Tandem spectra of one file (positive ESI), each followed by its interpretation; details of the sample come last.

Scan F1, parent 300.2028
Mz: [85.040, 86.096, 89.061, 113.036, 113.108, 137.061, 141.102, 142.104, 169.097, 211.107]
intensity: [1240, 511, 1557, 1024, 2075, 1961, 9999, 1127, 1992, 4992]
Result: Ion formula probably C12H30NO7+. A better scan would help confirm this. Much of the strong signal is not assigned to this ion. Retention time: 2.1 min.

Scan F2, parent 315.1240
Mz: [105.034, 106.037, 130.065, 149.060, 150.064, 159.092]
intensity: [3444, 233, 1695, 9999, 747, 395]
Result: [M+H]+ of C18H18O5; probably Diethylene glycol dibenzoate, O=C(OCCOCCOC(=O)c1ccccc1)c1ccccc1 or a near isomer. Estimated probability 0.88. Retention time: 2.2 min.
Annotated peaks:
  m/z 105.034 C7H5O+
  m/z 149.060 C9H9O2+
Candidates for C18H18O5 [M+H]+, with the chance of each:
  Diethylene glycol dibenzoate, O=C(OCCOCCOC(=O)c1ccccc1)c1ccccc1 (0.48)
  other (0.52)

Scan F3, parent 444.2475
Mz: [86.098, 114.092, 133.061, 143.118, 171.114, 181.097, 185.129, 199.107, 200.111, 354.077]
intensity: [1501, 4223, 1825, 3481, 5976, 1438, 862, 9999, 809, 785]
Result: Likely formula C19H33N5O7 ([M+H]+, ion C19H34N5O7+). A better scan would help confirm this. Estimated probability 0.76. Retention time: 2.2 min.
Annotated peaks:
  m/z 86.098 C5H12N+
  m/z 114.092 C6H12NO+
  m/z 133.061 C4H9N2O3+
  m/z 143.118 C7H15N2O+
  m/z 171.114 C8H15N2O2+
  m/z 181.097 C9H13N2O2+
  m/z 185.129 C9H17N2O2+
  m/z 199.107 C9H15N2O3+

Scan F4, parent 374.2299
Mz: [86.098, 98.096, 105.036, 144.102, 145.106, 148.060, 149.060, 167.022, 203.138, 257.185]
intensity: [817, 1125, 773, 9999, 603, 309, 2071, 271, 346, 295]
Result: Ion formula probably C17H32N3O6+. A better scan would help confirm this. Estimated probability 0.72. Retention time: 2.2 min.
Annotated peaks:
  m/z 86.098 C5H12N+
  m/z 98.096 C6H12N+
  m/z 144.102 C7H14NO2+
  m/z 149.060 C9H9O2+

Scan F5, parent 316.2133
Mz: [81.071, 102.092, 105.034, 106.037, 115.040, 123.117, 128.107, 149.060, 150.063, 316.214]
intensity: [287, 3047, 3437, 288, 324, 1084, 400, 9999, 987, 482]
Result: Likely formula C16H29NO5 ([M+H]+, ion C16H30NO5+). A better scan would help confirm this. Estimated probability 0.79. Retention time: 2.4 min.
Annotated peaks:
  m/z 102.092 C5H12NO+
  m/z 105.034 C7H5O+
  m/z 123.117 C9H15+
  m/z 128.107 C7H14NO+
  m/z 149.060 C9H9O2+
  m/z 316.214 precursor
Candidates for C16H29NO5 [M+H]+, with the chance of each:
  COC(=O)CCC(=O)OCCN1C(C)(C)CC(O)CC1(C)C (0.09)
  CC1(C)CC(OC(=O)CCCC(=O)O)CC(C)(C)N1CCO (in silico) (0.03)
  other (0.88)

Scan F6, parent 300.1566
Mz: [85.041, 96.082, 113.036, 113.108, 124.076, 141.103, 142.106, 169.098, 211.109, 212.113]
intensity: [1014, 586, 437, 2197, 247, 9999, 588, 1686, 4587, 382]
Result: Likely formula C13H21N3O5 ([M+H]+, ion C13H22N3O5+). Estimated probability 0.73. Retention time: 2.4 min.
Annotated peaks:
  m/z 85.041 C3H5N2O+
  m/z 96.082 C6H10N+
  m/z 113.036 C4H5N2O2+
  m/z 113.108 C6H13N2+
  m/z 141.103 C7H13N2O+
  m/z 169.098 C8H13N2O2+
  m/z 211.109 C10H15N2O3+ (C3H7NO2 lost)

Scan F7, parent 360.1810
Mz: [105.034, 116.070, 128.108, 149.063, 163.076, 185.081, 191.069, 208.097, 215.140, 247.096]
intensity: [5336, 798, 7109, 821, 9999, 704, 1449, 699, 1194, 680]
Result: Ion formula probably C20H26NO5+. A better scan would help confirm this. Estimated probability 0.67. Retention time: 2.5 min.
Annotated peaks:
  m/z 105.034 C7H5O+
  m/z 116.070 C5H10NO2+
  m/z 128.108 C7H14NO+
  m/z 163.076 C10H11O2+
  m/z 185.081 C9H13O4+
  m/z 191.069 C11H11O3+
  m/z 208.097 C11H14NO3+
  m/z 247.096 C14H15O4+

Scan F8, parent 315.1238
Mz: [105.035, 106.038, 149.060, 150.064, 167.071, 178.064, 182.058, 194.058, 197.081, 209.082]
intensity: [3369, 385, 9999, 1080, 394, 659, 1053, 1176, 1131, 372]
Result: Likely Diethylene glycol dibenzoate, O=C(OCCOCCOC(=O)c1ccccc1)c1ccccc1 (C18H18O5, [M+H]+). Estimated probability 0.86. Retention time: 2.5 min.
Annotated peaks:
  m/z 105.035 C7H5O+ benzoyl
  m/z 149.060 C9H9O2+
  m/z 197.081 C10H13O4+
Candidates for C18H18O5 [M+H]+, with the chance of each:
  Diethylene glycol dibenzoate, O=C(OCCOCCOC(=O)c1ccccc1)c1ccccc1 (0.86)
  other (0.14)

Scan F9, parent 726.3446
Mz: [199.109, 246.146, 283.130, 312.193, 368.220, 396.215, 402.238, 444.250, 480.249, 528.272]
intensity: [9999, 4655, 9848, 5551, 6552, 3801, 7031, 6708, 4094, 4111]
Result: Ion formula probably C29H52N5O16+. Estimated probability 0.54. Retention time: 2.5 min.
Annotated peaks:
  m/z 199.109 C9H15N2O3+
  m/z 246.146 C10H20N3O4+
  m/z 312.193 C15H26N3O4+
  m/z 402.238 C17H32N5O6+

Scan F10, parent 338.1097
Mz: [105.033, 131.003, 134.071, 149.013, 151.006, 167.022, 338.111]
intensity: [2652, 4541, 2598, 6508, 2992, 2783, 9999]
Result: Ion formula probably C18H18NaO5+. The selected precursor is its M+1 isotope peak. Retention time: 2.6 min.

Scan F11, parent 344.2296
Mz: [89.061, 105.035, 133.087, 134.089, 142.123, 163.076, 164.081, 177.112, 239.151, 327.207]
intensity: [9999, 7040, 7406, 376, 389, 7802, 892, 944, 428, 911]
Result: Likely heptaethylene glycol, OCCOCCOCCOCCOCCOCCOCCO (C14H30O8, [M+NH4]+). Estimated probability 0.88. Retention time: 2.6 min.
Annotated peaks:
  m/z 89.061 C4H9O2+
  m/z 105.035 C7H5O+
  m/z 133.087 C6H13O3+
  m/z 163.076 C10H11O2+
  m/z 177.112 C8H17O4+
  m/z 239.151 C10H23O6+
Candidates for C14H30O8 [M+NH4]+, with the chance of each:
  heptaethylene glycol, OCCOCCOCCOCCOCCOCCOCCO (0.88)
  other (0.12)

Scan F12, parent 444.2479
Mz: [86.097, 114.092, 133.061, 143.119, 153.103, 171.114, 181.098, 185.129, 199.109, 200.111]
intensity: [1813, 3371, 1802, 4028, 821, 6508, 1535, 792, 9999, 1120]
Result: Likely formula C19H33N5O7 ([M+H]+, ion C19H34N5O7+). A better scan would help confirm this. Estimated probability 0.73. Retention time: 2.7 min.
Annotated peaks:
  m/z 86.097 C5H12N+
  m/z 114.092 C6H12NO+
  m/z 133.061 C4H9N2O3+
  m/z 143.119 C7H15N2O+
  m/z 153.103 C8H13N2O+
  m/z 171.114 C8H15N2O2+
  m/z 181.098 C9H13N2O2+
  m/z 185.129 C9H17N2O2+
  m/z 199.109 C9H15N2O3+

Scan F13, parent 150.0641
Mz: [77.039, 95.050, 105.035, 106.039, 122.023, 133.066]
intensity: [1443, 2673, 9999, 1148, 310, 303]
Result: Likely formula C7H7N3O ([M+H]+, ion C7H8N3O+). Much of the strong signal is not assigned to this ion. Retention time: 2.8 min.

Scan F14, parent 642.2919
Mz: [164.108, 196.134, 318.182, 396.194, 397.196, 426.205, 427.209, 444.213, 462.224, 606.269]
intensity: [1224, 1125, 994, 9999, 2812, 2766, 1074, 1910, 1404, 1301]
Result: Ion formula probably C29H44N3O13+. Estimated probability 0.53. Retention time: 2.8 min.
Annotated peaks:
  m/z 164.108 C10H14NO+
  m/z 196.134 C11H18NO2+
  m/z 318.182 C17H24N3O3+
  m/z 462.224 C23H32N3O7+
  m/z 606.269 C29H40N3O11+ (2 H2O lost)

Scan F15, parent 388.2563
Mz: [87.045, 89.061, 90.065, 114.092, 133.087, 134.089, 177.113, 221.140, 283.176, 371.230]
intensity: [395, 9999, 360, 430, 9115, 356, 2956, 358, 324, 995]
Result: Likely Octaethylene glycol, OCCOCCOCCOCCOCCOCCOCCOCCO (C16H34O9, [M+NH4]+). Estimated probability 0.88. Retention time: 2.8 min.
Annotated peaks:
  m/z 89.061 C4H9O2+
  m/z 133.087 C6H13O3+
  m/z 177.113 C8H17O4+
  m/z 371.230 C16H35O9+ (NH3 lost)
Candidates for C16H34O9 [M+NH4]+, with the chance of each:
  Octaethylene glycol, OCCOCCOCCOCCOCCOCCOCCOCCO (0.88)
  other (0.12)

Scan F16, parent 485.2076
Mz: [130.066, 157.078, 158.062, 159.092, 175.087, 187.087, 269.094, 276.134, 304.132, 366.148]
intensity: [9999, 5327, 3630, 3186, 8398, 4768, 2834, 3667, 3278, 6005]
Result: Likely formula C24H28N4O7 ([M+H]+, ion C24H29N4O7+). A better scan would help confirm this. Estimated probability 0.89. Retention time: 2.9 min.
Annotated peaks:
  m/z 130.066 C9H8N+
  m/z 157.078 C10H9N2+
  m/z 158.062 C10H8NO+
  m/z 159.092 C10H11N2+
  m/z 175.087 C10H11N2O+
  m/z 187.087 C11H11N2O+
  m/z 269.094 C15H13N2O3+
  m/z 276.134 C14H18N3O3+
  m/z 366.148 C20H20N3O4+

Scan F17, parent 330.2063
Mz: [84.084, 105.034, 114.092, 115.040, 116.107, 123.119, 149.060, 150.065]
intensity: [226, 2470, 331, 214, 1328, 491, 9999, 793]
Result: Ion formula probably C20H28NO3+. The call may need more than this one scan. Estimated probability 0.65. Retention time: 2.9 min.
Annotated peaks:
  m/z 105.034 C7H5O+
  m/z 116.107 C6H14NO+
  m/z 123.119 C9H15+
  m/z 149.060 C9H9O2+
Candidates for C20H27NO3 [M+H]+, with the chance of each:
  Piperamide-C9:1, O=C(CCCCCCC=Cc1ccc2c(c1)OCO2)N1CCCC1 (0.33)
  other (0.67)

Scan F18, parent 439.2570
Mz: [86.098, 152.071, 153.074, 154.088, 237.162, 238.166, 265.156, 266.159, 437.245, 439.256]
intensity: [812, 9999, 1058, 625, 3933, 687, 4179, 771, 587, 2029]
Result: Ion formula probably C21H35N4O6+. This ion alone may not settle the call. Estimated probability 0.76. Retention time: 2.9 min.
Annotated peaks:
  m/z 86.098 C5H12N+
  m/z 152.071 C8H10NO2+
  m/z 154.088 C8H12NO2+
  m/z 265.156 C14H21N2O3+
  m/z 439.256 precursor

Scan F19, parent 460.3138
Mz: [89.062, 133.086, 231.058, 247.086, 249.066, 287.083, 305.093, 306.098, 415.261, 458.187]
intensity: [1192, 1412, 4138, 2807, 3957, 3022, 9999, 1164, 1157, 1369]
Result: Ion formula probably C20H46NO10+. A better scan would help confirm this. Much of the strong signal is not assigned to this ion. Retention time: 3.0 min.

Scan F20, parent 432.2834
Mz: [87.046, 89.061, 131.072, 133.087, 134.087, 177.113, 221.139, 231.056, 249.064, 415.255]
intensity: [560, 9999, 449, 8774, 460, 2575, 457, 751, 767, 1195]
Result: Likely Nonaethylene glycol, OCCOCCOCCOCCOCCOCCOCCOCCOCCO (C18H38O10, [M+NH4]+). Class: Organooxygen compounds. Estimated probability 0.86. Retention time: 3.0 min.
Annotated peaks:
  m/z 89.061 C4H9O2+
  m/z 131.072 C6H11O3+
  m/z 133.087 C6H13O3+
  m/z 177.113 C8H17O4+
  m/z 221.139 C10H21O5+
  m/z 415.255 C18H39O10+ (NH3 lost)
Candidates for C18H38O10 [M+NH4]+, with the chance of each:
  Nonaethylene glycol, OCCOCCOCCOCCOCCOCCOCCOCCOCCO (0.86)
  other (0.14)

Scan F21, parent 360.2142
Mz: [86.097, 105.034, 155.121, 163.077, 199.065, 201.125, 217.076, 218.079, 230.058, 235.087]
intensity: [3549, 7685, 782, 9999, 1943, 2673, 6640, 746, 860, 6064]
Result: Tentatively Asp-Leu-Ile, CCC(C)C(NC(=O)C(CC(C)C)NC(=O)C(N)CC(=O)O)C(=O)O or a related isomer (C16H29N3O6, [M+H]+). A better scan would help confirm this. Estimated probability 0.50. Retention time: 3.1 min.
Annotated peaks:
  m/z 86.097 C5H12N+
  m/z 105.034 C7H5O+
  m/z 163.077 C10H11O2+
  m/z 201.125 C9H17N2O3+
Candidates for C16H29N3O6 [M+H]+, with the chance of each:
  Asp-Ile-Ile, CCC(C)C(NC(=O)C(NC(=O)C(N)CC(=O)O)C(C)CC)C(=O)O (0.09)
  Asp-Leu-Ile, CCC(C)C(NC(=O)C(CC(C)C)NC(=O)C(N)CC(=O)O)C(=O)O (0.06)
  Asp-Leu-Leu, CC(C)CC(NC(=O)C(CC(C)C)NC(=O)C(N)CC(=O)O)C(=O)O (0.06)
  Asp-Ile-Leu, CCC(C)C(NC(=O)C(N)CC(=O)O)C(=O)NC(CC(C)C)C(=O)O (0.06)
  other (0.73)

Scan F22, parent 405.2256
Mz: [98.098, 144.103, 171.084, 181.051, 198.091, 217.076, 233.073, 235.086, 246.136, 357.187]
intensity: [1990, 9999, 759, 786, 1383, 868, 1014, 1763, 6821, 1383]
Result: Likely formula C18H32N2O8 ([M+H]+, ion C18H33N2O8+). Estimated probability 0.76. Retention time: 3.1 min.
Annotated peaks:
  m/z 98.098 C6H12N+
  m/z 144.103 C7H14NO2+
  m/z 181.051 C9H9O4+
  m/z 198.091 C13H12NO+
  m/z 217.076 C15H9N2+
  m/z 246.136 C11H20NO5+

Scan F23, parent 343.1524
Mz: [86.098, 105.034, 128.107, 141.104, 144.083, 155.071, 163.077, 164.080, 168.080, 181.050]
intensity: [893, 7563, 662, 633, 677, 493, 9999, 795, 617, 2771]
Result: Tentatively Di(propylene glycol) dibenzoate, CC(COCC(C)OC(=O)c1ccccc1)OC(=O)c1ccccc1 or a related isomer (C20H22O5, [M+H]+). A better scan would help confirm this. Estimated probability 0.53. Retention time: 3.2 min.
Annotated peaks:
  m/z 105.034 C7H5O+
  m/z 155.071 C8H11O3+
  m/z 163.077 C10H11O2+
  m/z 181.050 C9H9O4+
Candidates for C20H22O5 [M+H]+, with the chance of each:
  Di(propylene glycol) dibenzoate, CC(COCC(C)OC(=O)c1ccccc1)OC(=O)c1ccccc1 (0.32)
  2-(2-benzoyloxypropoxy)propyl benzoate, CC(COC(=O)c1ccccc1)OCC(C)OC(=O)c1ccccc1 (0.09)
  3-(3-benzoyloxypropoxy)propyl benzoate, O=C(OCCCOCCCOC(=O)c1ccccc1)c1ccccc1 (0.08)
  3-(2-benzoyloxypropoxy)propyl benzoate, CC(COCCCOC(=O)c1ccccc1)OC(=O)c1ccccc1 (0.03)
  other (0.48)

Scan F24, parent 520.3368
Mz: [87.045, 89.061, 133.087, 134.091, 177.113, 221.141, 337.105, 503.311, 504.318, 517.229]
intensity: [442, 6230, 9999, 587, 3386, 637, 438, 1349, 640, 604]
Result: Likely undecaethylene glycol, OCCOCCOCCOCCOCCOCCOCCOCCOCCOCCOCCO (C22H46O12, [M+NH4]+). Class: Organooxygen compounds. Estimated probability 0.84. Retention time: 3.2 min.
Annotated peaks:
  m/z 87.045 C4H7O2+
  m/z 89.061 C4H9O2+
  m/z 133.087 C6H13O3+
  m/z 177.113 C8H17O4+
  m/z 221.141 C10H21O5+
  m/z 503.311 C22H47O12+ (NH3 lost)
Candidates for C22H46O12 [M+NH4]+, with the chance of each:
  undecaethylene glycol, OCCOCCOCCOCCOCCOCCOCCOCCOCCOCCOCCO (0.84)
  other (0.16)

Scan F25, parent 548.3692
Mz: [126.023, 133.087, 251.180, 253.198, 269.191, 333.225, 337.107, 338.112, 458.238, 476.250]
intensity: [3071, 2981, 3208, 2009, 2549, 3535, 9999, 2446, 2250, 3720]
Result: Ion formula probably C24H54NO12+. A better scan would help confirm this. Much of the strong signal is not assigned to this ion. Retention time: 3.2 min.

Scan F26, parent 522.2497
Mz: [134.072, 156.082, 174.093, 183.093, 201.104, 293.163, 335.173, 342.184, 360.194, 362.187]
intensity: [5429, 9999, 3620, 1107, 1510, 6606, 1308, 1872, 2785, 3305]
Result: Ion formula probably C25H36N3O9+. A better scan would help confirm this. Estimated probability 0.62. Retention time: 3.2 min.
Annotated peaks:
  m/z 134.072 C7H8N3+
  m/z 156.082 C11H10N+
  m/z 174.093 C11H12NO+
  m/z 183.093 C12H11N2+
  m/z 201.104 C12H13N2O+
  m/z 335.173 C15H27O8+
  m/z 342.184 C19H24N3O3+
  m/z 360.194 C19H26N3O4+
  m/z 362.187 C22H24N3O2+

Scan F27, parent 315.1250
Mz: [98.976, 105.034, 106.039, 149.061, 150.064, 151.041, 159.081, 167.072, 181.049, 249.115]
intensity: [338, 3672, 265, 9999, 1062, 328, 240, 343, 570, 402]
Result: Tentatively Diethylene glycol dibenzoate, O=C(OCCOCCOC(=O)c1ccccc1)c1ccccc1 (C18H18O5, [M+H]+). Estimated probability 0.55. Retention time: 3.3 min.
Annotated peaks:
  m/z 105.034 C7H5O+
  m/z 149.061 C9H9O2+
  m/z 181.049 C9H9O4+
  m/z 249.115 C14H17O4+ (C4H2O lost)
Candidates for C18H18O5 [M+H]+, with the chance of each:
  Diethylene glycol dibenzoate, O=C(OCCOCCOC(=O)c1ccccc1)c1ccccc1 (0.55)
  other (0.45)

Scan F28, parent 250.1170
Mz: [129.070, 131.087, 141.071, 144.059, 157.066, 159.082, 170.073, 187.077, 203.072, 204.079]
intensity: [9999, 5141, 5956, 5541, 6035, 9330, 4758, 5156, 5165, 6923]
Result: Ion formula probably C14H17O4+. The selected precursor is its M+1 isotope peak. Estimated probability 0.85. Retention time: 3.3 min.

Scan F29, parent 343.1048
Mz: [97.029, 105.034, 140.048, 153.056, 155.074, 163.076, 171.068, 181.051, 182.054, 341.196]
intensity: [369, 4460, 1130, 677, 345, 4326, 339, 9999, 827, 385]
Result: Tentatively COc1cc(C(=O)OCC2OC(O)C(O)C(O)C2O)cc(OC)c1O or a related isomer (C15H20O10, [M+H-H2O]+). Estimated probability 0.51. Retention time: 3.3 min.
Annotated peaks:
  m/z 105.034 C7H5O+
  m/z 153.056 C8H9O3+
  m/z 163.076 C10H11O2+
  m/z 181.051 C9H9O4+
Candidates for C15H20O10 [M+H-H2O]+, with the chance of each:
  COc1cc(C(=O)OCC2OC(O)C(O)C(O)C2O)cc(OC)c1O (0.30)
  Benzoic acid + 1O, 2MeO, O-Hex, COc1cc(C(=O)OC2OC(CO)C(O)C(O)C2O)cc(OC)c1O (0.08)
  COc1cc(C(=O)OC2C(O)OC(CO)C(O)C2O)cc(OC)c1O (0.05)
  COc1cc(C(=O)OC2C(O)C(O)OC(CO)C2O)cc(OC)c1O (in silico) (0.04)
  other (0.53)

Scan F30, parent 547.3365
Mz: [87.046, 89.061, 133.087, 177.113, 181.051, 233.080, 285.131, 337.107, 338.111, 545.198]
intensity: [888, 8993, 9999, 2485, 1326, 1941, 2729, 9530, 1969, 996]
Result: Likely dodecaethylene glycol, OCCOCCOCCOCCOCCOCCOCCOCCOCCOCCOCCOCCO (C24H50O13, [M+H]+). Class: Organooxygen compounds. Estimated probability 0.76. Retention time: 3.3 min.
Annotated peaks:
  m/z 89.061 C4H9O2+
  m/z 133.087 C6H13O3+
  m/z 177.113 C8H17O4+
  m/z 181.051 C9H9O4+
  m/z 233.080 C13H13O4+
Candidates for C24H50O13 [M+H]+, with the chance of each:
  dodecaethylene glycol, OCCOCCOCCOCCOCCOCCOCCOCCOCCOCCOCCOCCO (0.76)
  other (0.24)

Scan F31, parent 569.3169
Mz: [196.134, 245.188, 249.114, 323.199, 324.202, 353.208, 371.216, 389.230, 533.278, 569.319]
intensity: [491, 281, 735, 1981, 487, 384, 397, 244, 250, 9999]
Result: Ion formula probably C24H50NaO13+. This ion alone may not settle the call. Retention time: 3.3 min.

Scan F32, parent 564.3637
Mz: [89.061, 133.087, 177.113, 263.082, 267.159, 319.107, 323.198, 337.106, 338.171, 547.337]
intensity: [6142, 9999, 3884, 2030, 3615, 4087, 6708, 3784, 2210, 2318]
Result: Tentatively dodecaethylene glycol, OCCOCCOCCOCCOCCOCCOCCOCCOCCOCCOCCOCCO or a related isomer (C24H50O13, [M+NH4]+). A better scan would help confirm this. Estimated probability 0.61. Retention time: 3.3 min.
Annotated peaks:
  m/z 89.061 C4H9O2+
  m/z 133.087 C6H13O3+
  m/z 177.113 C8H17O4+
  m/z 267.159 C15H23O4+
  m/z 547.337 C24H51O13+ (NH3 lost)
Candidates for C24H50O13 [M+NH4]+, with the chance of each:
  dodecaethylene glycol, OCCOCCOCCOCCOCCOCCOCCOCCOCCOCCOCCOCCO (0.42)
  other (0.58)

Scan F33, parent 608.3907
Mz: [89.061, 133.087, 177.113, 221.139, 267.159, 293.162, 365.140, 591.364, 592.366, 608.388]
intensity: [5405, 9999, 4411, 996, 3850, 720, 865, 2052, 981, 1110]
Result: Tentatively HO-PEG13-OH, OCCOCCOCCOCCOCCOCCOCCOCCOCCOCCOCCOCCOCCO (C26H54O14, [M+NH4]+). Class: Organooxygen compounds. A better scan would help confirm this. Estimated probability 0.67. Retention time: 3.4 min.
Annotated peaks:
  m/z 89.061 C4H9O2+
  m/z 133.087 C6H13O3+
  m/z 177.113 C8H17O4+
  m/z 221.139 C10H21O5+
  m/z 267.159 C15H23O4+
  m/z 293.162 C13H25O7+
  m/z 591.364 C26H55O14+ (NH3 lost)
  m/z 608.388 precursor
Candidates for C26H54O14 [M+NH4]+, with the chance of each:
  HO-PEG13-OH, OCCOCCOCCOCCOCCOCCOCCOCCOCCOCCOCCOCCOCCO (0.67)
  other (0.33)

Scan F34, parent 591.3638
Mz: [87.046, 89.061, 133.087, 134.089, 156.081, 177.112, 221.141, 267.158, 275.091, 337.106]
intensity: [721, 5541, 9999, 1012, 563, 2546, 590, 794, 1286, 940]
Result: Tentatively HO-PEG13-OH, OCCOCCOCCOCCOCCOCCOCCOCCOCCOCCOCCOCCOCCO (C26H54O14, [M+H]+). A better scan would help confirm this. Estimated probability 0.55. Retention time: 3.4 min.
Annotated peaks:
  m/z 87.046 C4H7O2+
  m/z 89.061 C4H9O2+
  m/z 133.087 C6H13O3+
  m/z 177.112 C8H17O4+
  m/z 221.141 C10H21O5+
  m/z 267.158 C15H23O4+
  m/z 275.091 C15H15O5+
Candidates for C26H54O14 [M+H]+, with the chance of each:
  HO-PEG13-OH, OCCOCCOCCOCCOCCOCCOCCOCCOCCOCCOCCOCCOCCO (0.55)
  other (0.45)

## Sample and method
Species: Homo sapiens
Mass spectrometer: maXis
Preparation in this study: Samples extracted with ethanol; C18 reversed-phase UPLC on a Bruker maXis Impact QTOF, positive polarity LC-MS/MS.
Clinical group: healthy late preterm infant
Material: feces
Method: C18 RP-UPLC maXis Impact positive mode
Tags: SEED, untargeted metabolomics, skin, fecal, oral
